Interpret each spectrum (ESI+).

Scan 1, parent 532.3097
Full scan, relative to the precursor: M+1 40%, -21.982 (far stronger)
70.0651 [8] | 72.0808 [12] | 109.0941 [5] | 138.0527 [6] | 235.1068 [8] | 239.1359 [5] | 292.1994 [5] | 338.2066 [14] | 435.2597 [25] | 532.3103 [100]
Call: Assigned ions: 435.2597 C22H35N4O5+, 338.2066 C17H28N3O4+. Tentatively CC(C)C(N)C(=O)NC(C(=O)NC(C(=O)N1CCCC1C(=O)N1CCCC1C(=O)O)C(C)C)C(C)C or a related isomer (C25H43N5O6, [M+Na]+). Class: Polypeptides. Elutes at 248 s. CE 50.
Chance of each structure for C25H43N5O6 [M+Na]+: CC(C)C(N)C(=O)NC(C(=O)NC(C(=O)N1CCCC1C(=O)N1CCCC1C(=O)O)C(C)C)C(C)C: 0.54; CCC(C)C(NC(=O)C(C)N)C(=O)NC(CC(C)C)C(=O)N1CCCC1C(=O)N1CCCC1C(=O)O: 0.04; something else: 0.42

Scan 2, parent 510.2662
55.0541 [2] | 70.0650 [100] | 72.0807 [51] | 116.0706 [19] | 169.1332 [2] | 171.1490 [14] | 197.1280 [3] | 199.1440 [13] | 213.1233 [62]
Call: Low-mass fragments fit 171.1490 C9H19N2O+, 116.0706 C5H10NO2+, 72.0807 C4H10N+, 70.0650 C4H8N+. Tentative formulas, best first: C22H36N7O7+, score 0.10. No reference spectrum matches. The spectrum may be mixed. Elutes at 248 s. CE 50.

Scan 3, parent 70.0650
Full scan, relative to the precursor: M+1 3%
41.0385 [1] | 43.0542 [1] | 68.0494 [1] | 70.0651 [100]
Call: Mass differences fit HCN to 43.0542. Peaks explained: 43.0542 C3H7+, 41.0385 C3H5+. Composition C4H8N+; not identified further. Elutes at 248 s. CE 50.

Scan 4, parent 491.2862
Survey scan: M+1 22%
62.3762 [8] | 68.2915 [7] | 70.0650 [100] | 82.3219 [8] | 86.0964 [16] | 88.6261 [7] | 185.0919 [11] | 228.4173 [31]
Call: Composition C25H39N4O6+; not identified further. A better scan would help confirm this. Elutes at 249 s. CE 50.

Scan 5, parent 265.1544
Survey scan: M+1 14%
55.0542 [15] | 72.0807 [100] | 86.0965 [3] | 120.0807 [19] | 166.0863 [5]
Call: Fragments: 120.0807 C8H10N+, 72.0807 C4H10N+. Likely Valylphenylalanine, CC(C)C(N)C(=O)NC(Cc1ccccc1)C(=O)O or a close isomer (C14H20N2O3, [M+H]+). Class: Carboxylic acids and derivatives. Elutes at 250 s. CE 50.
Chance of each structure for C14H20N2O3 [M+H]+: Valylphenylalanine, CC(C)C(N)C(=O)NC(Cc1ccccc1)C(=O)O: 0.44; something else: 0.56

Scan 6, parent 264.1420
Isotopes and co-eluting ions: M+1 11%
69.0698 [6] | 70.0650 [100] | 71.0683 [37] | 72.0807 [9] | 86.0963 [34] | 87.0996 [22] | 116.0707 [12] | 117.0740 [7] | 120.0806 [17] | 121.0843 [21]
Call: Best ion formula, uncertain: C14H19N2O3+. The selected precursor is its M+1 isotope peak. Elutes at 250 s. CE 50.

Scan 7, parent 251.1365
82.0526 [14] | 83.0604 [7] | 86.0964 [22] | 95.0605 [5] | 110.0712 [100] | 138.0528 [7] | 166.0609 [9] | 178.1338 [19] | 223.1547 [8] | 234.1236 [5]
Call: Composition C11H20N2NaO3+; not identified further. Another ion of the same compound would help confirm this. The spectrum may be mixed. Elutes at 251 s. CE 50.

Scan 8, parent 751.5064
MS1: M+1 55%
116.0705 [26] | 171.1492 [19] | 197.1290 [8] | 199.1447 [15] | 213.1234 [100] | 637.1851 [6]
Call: Low-mass fragments fit 171.1492 C9H19N2O+, 116.0705 C5H10NO2+. No confident formula. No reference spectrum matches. Elutes at 251 s. CE 50.

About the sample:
Organism or sample type: Escherichia coli
Mass spectrometer: Thermo Orbitrap Exploris 240
Sample metadata: strain: clinical isolate; dose: 4x MIC; time: 4 h; material: culture supernatant
Data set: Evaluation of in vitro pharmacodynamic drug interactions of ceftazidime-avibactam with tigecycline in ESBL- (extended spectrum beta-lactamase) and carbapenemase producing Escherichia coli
